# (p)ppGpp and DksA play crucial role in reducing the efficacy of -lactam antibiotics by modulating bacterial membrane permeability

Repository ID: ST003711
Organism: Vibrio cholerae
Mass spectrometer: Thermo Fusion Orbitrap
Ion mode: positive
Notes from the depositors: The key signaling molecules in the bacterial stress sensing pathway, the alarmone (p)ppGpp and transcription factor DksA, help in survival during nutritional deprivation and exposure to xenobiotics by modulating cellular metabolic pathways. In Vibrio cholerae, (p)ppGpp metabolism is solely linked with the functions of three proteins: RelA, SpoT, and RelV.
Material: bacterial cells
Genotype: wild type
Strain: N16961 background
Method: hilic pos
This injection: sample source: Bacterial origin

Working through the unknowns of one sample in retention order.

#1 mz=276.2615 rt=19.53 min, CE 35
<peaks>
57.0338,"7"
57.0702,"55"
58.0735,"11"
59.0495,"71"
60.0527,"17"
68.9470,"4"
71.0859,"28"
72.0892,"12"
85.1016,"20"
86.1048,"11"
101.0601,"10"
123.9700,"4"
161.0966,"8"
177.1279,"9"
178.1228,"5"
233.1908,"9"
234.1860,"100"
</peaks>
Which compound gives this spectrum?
Ion C16H35O3+, likely [M+H]+ of C16H34O3; structure open. The selected precursor is its M+1 isotope peak. Confidence 0.92.

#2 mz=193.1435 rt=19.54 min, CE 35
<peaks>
53.4950,"3"
54.7911,"4"
56.4020,"4"
59.0495,"100" = C3H7O+
66.7160,"3"
71.2030,"4"
71.5300,"4"
75.6057,"3"
85.4216,"4"
99.9389,"4"
101.8811,"4"
102.3793,"4"
</peaks>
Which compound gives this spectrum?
Composition C9H21O4+; not identified further. Confidence 0.97.

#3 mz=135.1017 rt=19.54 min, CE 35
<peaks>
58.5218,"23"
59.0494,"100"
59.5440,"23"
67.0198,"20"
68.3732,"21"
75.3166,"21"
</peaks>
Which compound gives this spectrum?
Composition C6H15O3+; not identified further. This scan alone may not settle the call.

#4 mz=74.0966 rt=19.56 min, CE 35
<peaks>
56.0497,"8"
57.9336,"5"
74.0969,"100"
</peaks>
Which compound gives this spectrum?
Best ion formula, uncertain: C4H12N+. This scan alone may not settle the call.

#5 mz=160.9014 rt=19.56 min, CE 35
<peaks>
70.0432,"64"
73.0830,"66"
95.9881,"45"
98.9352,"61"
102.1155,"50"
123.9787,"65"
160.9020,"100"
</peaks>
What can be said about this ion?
Reads as inorganic or metal-containing ion. This scan alone may not settle the call. Confidence 0.78.

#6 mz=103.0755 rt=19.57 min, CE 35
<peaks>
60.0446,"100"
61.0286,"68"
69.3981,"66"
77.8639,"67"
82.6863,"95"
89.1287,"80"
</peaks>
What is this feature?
Composition C5H11O2+; not identified further. May be an in-source fragment. Much of the strong signal is not assigned to this ion.

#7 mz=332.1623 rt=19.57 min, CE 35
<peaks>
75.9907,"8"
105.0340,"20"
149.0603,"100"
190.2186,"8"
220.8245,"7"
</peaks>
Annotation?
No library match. Candidate ion formulas, none certain: C15H27NO5P+ 0.40.

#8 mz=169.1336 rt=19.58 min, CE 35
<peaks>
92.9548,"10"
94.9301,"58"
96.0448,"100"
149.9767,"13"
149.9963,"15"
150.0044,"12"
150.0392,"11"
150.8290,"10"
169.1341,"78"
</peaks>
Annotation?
Best ion formula, uncertain: C9H17N2O+.

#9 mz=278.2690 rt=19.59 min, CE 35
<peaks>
57.0702,"36" = C4H9+
59.0495,"100" = C3H7O+
71.0859,"30" = C5H11+
85.1016,"24" = C6H13+
103.0758,"65" = C5H11O2+
121.0864,"13" = C5H13O3+
129.0703,"4"
149.0239,"38"
219.0576,"3"
</peaks>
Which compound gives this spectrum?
[M+NH4]+ of C15H32O3; a weak lead is 1-[2-(2-methoxyethoxy)ethoxy]decane, CCCCCCCCCCOCCOCCOC or something close to it. Likely class: Organooxygen compounds. Confidence 0.52.
Chance of each structure for C15H32O3 [M+NH4]+: 1-[2-(2-methoxyethoxy)ethoxy]decane, CCCCCCCCCCOCCOCCOC (0.52) | 2-(1-decoxypropan-2-yloxy)ethanol, CCCCCCCCCCOCC(C)OCCO (0.04) | other (0.44)

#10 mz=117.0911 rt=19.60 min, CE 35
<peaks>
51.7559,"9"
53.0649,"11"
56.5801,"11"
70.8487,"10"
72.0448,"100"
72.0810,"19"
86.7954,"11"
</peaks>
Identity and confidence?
Ion C6H13O2+, likely [M+H]+ of C6H12O2; structure open. Much of the strong signal is not assigned to this ion.

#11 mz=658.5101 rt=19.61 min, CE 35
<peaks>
57.0701,"6" = C4H9+
71.0859,"6" = C5H11+
75.0803,"6" = C4H11O+
82.8655,"5"
87.0444,"6" = C4H7O2+
89.0602,"100" = C4H9O2+
133.0864,"57" = C6H13O3+
138.8919,"5"
176.8754,"9"
177.1126,"22" = C8H17O4+
218.1300,"5"
253.0521,"6"
262.1535,"6"
280.9166,"6"
459.2818,"61" = C20H43O11+
551.3612,"6"
617.2015,"6"
658.5137,"14" = precursor
</peaks>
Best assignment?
Ion C33H72NO11+, likely [M+NH4]+ of C33H68O11; structure open. Likely class: Organooxygen compounds. Confidence 0.76.
Chance of each structure for C33H68O11 [M+NH4]+: C13-Alcohol-10-ethoxylate, CCCCCCCCCCCCCOCCOCCOCCOCCOCCOCCOCCOCCOCCOCCO (0.23) | CCCCCCCCCCCC(C)OCCOCCOCCOCCOCCOCCOCCOCCOCCOCCO (0.20) | CC(C)CCCCCCCCCCOCCOCCOCCOCCOCCOCCOCCOCCOCCOCCO (0.05) | other (0.52)

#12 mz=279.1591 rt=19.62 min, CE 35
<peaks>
57.0702,"11" = C4H9+
59.0495,"5" = C3H7O+
103.0759,"3"
121.0290,"4"
149.0239,"100" = C8H5O3+
219.0577,"3"
</peaks>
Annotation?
[M+H]+ of C16H22O4; a weak lead is Dibutyl phthalate, CCCCOC(=O)c1ccccc1C(=O)OCCCC or something close to it. Likely class: Benzene and substituted derivatives. Confidence 0.55.
Chance of each structure for C16H22O4 [M+H]+: Dibutyl phthalate, CCCCOC(=O)c1ccccc1C(=O)OCCCC (0.55) | Diisobutyl phthalate, CC(C)COC(=O)c1ccccc1C(=O)OCC(C)C (0.06) | other (0.39)

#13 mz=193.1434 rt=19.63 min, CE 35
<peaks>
51.3487,"3"
52.3105,"3"
53.3243,"3"
59.0495,"100" = C3H7O+
64.2311,"3"
64.2862,"3"
78.0194,"3"
81.6697,"3"
86.4117,"3"
90.6406,"3"
133.2075,"4"
151.0408,"3"
173.5333,"4"
</peaks>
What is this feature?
Composition C9H21O4+; not identified further. Confidence 0.97.

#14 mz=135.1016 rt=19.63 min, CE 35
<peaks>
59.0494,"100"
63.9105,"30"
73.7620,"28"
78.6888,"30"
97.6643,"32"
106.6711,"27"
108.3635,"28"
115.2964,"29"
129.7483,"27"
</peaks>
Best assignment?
Composition C6H15O3+; not identified further. This scan alone may not settle the call. Much of the strong signal is not assigned to this ion.

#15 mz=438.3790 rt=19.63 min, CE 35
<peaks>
85.8889,"7"
89.0602,"87"
94.9298,"10"
112.8957,"8"
133.0863,"45"
149.9940,"7"
176.8759,"12"
239.1496,"100" = C10H23O6+
274.7477,"7"
296.7049,"7"
318.8339,"6"
413.4388,"6"
</peaks>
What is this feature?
Ion C23H52NO6+, likely [M+NH4]+ of C23H48O6; structure open. Confidence 0.90.
Chance of each structure for C23H48O6 [M+NH4]+: 2-[2-[2-[2-(2-tridecoxyethoxy)ethoxy]ethoxy]ethoxy]ethanol, CCCCCCCCCCCCCOCCOCCOCCOCCOCCO (0.15) | CCCCCCCCCCCC(C)OCCOCCOCCOCCOCCO (in silico) (0.05) | other (0.80)

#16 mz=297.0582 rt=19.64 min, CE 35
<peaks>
59.9906,"20" = CH2NS+
72.0811,"8" = C4H10N+
88.0220,"68" = C3H6NS+
116.0533,"100" = C5H10NS+
148.0255,"27"
</peaks>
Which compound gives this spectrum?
Best ion formula, uncertain: C9H17N2O5S2+. Likely class: Organonitrogen compounds. Confidence 0.87.

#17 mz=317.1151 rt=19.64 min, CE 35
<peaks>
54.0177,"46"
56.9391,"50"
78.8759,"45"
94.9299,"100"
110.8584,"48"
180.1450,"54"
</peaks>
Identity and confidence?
Composition C16H22KO4+; not identified further. Another ion of the same compound would help confirm this. Much of the strong signal is not assigned to this ion.

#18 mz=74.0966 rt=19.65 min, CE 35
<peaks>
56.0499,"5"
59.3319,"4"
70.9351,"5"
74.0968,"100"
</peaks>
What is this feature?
Best ion formula, uncertain: C4H12N+. This scan alone may not settle the call.

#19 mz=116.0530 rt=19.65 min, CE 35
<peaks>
57.0756,"4"
59.9906,"100" = CH2NS+ loss of C4H8
66.9162,"4"
70.0654,"16" = C4H8N+ loss of CH2S
88.0220,"39" = C3H6NS+ loss of C2H4
</peaks>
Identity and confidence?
Ion C5H10NS+, likely [M+H]+ of C5H9NS; structure open. Confidence 0.85.
Chance of each structure for C5H9NS [M+H]+: Butyl isothiocyanate, CCCCN=C=S (0.23) | 2-isothiocyanatobutane, CCC(C)N=C=S (0.07) | Isobutyl isothiocyanate, CC(C)CN=C=S (0.04) | other (0.66)
